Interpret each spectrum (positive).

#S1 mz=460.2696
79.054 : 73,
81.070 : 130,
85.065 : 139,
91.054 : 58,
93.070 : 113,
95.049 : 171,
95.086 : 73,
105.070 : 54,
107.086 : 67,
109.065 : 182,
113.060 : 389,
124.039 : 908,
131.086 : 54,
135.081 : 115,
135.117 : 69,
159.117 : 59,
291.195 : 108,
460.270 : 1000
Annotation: Formula candidates: C26H38NO6+, score 0.83. If C26H38NO6+: peaks explained: 291.195 C18H27O3+, 159.117 C12H15+, 135.117 C10H15+, 135.081 C9H11O+, 131.086 C10H11+, 124.039 C6H6NO2+, 113.060 C6H9O2+, 109.065 C7H9O+, 107.086 C8H11+, 105.070 C8H9+, 95.086 C7H11+, 95.049 C6H7O+, 93.070 C7H9+, 91.054 C7H7+, 85.065 C5H9O+, 81.070 C6H9+, 79.054 C6H7+. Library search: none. RT = 10.0 min

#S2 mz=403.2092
79.054 : 117 <C6H7+>,
81.070 : 132 <C6H9+>,
91.054 : 135 <C7H7+>,
93.070 : 130 <C7H9+>,
105.070 : 194 <C8H9+>,
117.070 : 135 <C9H9+>,
119.086 : 143 <C9H11+>,
131.086 : 225 <C10H11+>,
133.101 : 130 <C10H13+>,
143.086 : 153 <C11H11+>,
145.101 : 219 <C11H13+>,
157.102 : 152 <C12H13+>,
159.117 : 184 <C12H15+>,
169.101 : 123 <C13H13+>,
171.117 : 126 <C13H15+>,
367.227 : 289,
385.238 : 283,
403.209 : 1000 <C21H32NaO6+ (precursor)>
Annotation: Best ion formula, uncertain: C21H32NaO6+. Another ion of the same compound would help confirm this. RT = 10.4 min

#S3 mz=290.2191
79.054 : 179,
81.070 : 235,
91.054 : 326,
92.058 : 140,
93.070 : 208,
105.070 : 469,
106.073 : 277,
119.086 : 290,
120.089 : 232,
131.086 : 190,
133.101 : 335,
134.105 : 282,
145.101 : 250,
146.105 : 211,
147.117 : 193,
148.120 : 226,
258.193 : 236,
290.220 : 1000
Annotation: Best ion formula, uncertain: C19H29O2+. The selected precursor is its M+1 isotope peak. RT = 10.5 min

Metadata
Organism listed for the study: Solanum lycopersicum
Instrument: Q Exactive
Run details: extract: methanol-water (1:1); method: Scherzo column, positive ESI, Q Exactive
Project: Tomato Endophyte Positive Mode
